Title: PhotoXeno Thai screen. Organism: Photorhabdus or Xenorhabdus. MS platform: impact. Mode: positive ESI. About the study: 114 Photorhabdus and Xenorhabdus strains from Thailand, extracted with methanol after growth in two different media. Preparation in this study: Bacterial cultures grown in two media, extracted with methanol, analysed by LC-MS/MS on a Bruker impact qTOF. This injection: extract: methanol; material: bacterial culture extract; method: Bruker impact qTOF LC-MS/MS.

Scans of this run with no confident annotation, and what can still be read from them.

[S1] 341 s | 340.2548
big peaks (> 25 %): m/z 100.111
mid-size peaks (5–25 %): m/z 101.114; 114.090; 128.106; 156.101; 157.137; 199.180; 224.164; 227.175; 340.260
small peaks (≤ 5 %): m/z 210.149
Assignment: Low-mass fragments fit 100.111 C6H14N+. Ranked ion formulas (unconfirmed): C18H34N3O3+ 0.09. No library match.

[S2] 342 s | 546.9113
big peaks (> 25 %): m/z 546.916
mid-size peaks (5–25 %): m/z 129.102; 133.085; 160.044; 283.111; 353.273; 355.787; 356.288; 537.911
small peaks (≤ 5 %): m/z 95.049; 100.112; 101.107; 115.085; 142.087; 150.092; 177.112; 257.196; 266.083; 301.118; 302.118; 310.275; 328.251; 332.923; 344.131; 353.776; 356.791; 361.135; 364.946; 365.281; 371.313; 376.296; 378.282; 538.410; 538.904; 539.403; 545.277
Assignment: Low-mass fragments fit 142.087 C7H12NO2+, 115.085 C5H11N2O+, 101.107 C5H13N2+, 100.112 C6H14N+. Formula: undetermined. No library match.

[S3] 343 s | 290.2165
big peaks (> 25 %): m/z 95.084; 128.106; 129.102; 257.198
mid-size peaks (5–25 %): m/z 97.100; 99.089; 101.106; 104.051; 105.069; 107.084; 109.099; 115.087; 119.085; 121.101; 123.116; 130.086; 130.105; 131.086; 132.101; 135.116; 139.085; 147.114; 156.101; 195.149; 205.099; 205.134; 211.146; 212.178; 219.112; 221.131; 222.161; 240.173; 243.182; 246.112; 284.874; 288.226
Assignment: Low-mass fragments fit 115.087 C5H11N2O+, 101.106 C5H13N2+, 99.089 C5H11N2+, 97.100 C7H13+. Formula: undetermined. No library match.

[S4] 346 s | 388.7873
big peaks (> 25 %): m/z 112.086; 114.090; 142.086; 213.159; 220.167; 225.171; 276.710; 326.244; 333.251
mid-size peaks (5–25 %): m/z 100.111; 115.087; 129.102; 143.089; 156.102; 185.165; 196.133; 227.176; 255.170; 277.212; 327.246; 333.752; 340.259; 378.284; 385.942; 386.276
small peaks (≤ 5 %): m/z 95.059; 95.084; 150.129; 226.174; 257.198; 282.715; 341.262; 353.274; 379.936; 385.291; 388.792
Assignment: Low-mass fragments fit 115.087 C5H11N2O+, 100.111 C6H14N+. Formula: undetermined. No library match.

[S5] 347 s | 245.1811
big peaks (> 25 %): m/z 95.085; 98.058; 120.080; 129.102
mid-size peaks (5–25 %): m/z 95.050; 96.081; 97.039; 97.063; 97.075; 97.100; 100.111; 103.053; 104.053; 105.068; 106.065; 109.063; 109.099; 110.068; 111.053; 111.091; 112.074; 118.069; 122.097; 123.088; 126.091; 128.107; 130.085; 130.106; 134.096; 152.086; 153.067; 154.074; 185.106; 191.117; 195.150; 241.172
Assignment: Low-mass fragments fit 100.111 C6H14N+. Formula: undetermined. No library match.

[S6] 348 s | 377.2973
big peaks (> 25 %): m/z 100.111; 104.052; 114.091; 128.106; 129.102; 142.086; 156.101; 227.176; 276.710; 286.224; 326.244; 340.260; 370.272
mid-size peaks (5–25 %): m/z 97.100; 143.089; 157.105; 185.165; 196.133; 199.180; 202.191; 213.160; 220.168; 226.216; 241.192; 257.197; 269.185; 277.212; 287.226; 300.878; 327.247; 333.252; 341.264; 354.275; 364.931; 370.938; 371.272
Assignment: Low-mass fragments fit 100.111 C6H14N+, 97.100 C7H13+. Formula: undetermined. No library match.

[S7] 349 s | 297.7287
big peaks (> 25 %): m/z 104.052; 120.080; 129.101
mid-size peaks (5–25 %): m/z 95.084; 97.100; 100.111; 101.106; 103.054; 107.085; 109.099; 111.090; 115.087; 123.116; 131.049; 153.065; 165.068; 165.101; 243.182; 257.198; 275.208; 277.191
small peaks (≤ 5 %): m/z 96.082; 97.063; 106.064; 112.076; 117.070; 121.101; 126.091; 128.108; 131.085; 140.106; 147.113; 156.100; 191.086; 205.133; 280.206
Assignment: Low-mass fragments fit 97.100 C7H13+. Formula: undetermined. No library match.

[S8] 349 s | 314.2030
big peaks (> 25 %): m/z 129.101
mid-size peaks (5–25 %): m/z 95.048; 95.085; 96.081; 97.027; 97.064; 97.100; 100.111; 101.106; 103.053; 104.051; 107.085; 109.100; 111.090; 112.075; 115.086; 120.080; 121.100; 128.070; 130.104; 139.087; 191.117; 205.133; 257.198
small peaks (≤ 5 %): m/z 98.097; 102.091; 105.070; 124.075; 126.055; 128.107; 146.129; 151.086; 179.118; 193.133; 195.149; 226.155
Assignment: Low-mass fragments fit 115.086 C5H11N2O+, 101.106 C5H13N2+, 100.111 C6H14N+, 97.100 C7H13+, 96.081 C6H10N+. Formula: undetermined. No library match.

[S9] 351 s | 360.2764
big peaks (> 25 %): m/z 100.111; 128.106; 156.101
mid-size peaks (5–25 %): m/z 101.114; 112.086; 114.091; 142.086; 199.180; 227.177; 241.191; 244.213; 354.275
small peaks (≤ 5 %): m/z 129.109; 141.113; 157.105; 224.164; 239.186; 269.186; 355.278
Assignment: Low-mass fragments fit 100.111 C6H14N+. Ranked ion formulas (unconfirmed): C19H38NO5+ 0.08. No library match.

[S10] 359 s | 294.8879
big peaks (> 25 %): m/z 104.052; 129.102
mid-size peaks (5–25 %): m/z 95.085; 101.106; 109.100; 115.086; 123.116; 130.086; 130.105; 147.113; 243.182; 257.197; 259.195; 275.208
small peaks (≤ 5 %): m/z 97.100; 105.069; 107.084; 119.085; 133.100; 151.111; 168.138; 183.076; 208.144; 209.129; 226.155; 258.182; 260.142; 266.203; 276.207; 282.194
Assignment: Formula: undetermined. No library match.

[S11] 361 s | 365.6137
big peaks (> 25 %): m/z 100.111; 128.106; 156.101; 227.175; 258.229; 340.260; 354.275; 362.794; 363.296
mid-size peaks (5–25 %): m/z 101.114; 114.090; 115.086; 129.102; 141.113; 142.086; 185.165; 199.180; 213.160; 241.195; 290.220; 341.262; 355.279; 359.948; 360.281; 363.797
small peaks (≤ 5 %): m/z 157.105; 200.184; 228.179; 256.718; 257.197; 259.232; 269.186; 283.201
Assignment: Low-mass fragments fit 115.086 C5H11N2O+, 100.111 C6H14N+. Formula: undetermined. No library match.

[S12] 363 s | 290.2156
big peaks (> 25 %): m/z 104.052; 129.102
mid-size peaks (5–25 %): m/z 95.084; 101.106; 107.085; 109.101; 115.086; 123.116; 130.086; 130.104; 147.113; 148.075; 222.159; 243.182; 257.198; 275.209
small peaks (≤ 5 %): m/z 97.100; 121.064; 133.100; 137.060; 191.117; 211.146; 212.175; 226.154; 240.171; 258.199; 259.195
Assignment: Low-mass fragments fit 115.086 C5H11N2O+, 101.106 C5H13N2+. Formula: undetermined. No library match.

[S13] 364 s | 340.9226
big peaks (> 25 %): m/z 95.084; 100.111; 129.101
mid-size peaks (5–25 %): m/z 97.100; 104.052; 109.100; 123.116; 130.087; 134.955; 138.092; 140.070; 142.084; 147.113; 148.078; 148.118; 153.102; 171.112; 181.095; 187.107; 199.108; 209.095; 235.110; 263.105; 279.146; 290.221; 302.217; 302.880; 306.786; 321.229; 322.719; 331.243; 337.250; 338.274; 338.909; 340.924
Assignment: Low-mass fragments fit 100.111 C6H14N+, 97.100 C7H13+. Formula: undetermined. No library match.

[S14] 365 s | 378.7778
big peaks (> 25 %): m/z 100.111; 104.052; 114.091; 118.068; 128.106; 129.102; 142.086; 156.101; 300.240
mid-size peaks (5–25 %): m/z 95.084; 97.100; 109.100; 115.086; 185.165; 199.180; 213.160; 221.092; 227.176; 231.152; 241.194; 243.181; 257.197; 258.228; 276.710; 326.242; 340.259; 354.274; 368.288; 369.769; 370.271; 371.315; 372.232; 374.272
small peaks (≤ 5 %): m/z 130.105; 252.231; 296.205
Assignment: Low-mass fragments fit 115.086 C5H11N2O+, 100.111 C6H14N+, 97.100 C7H13+. Formula: undetermined. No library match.

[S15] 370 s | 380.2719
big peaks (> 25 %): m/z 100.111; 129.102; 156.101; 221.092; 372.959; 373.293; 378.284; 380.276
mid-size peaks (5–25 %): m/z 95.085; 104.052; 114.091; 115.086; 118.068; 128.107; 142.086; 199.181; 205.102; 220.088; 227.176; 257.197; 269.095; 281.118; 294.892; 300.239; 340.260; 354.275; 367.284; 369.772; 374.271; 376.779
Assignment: Low-mass fragments fit 115.086 C5H11N2O+, 100.111 C6H14N+. Formula: undetermined. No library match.

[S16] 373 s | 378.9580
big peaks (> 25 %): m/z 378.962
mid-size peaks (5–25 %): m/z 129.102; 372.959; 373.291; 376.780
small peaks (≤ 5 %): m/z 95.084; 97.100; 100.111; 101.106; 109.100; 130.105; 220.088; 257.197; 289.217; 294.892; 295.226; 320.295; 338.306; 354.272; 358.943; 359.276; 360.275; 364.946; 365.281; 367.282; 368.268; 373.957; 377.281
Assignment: Low-mass fragments fit 101.106 C5H13N2+, 100.111 C6H14N+, 97.100 C7H13+. Formula: undetermined. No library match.
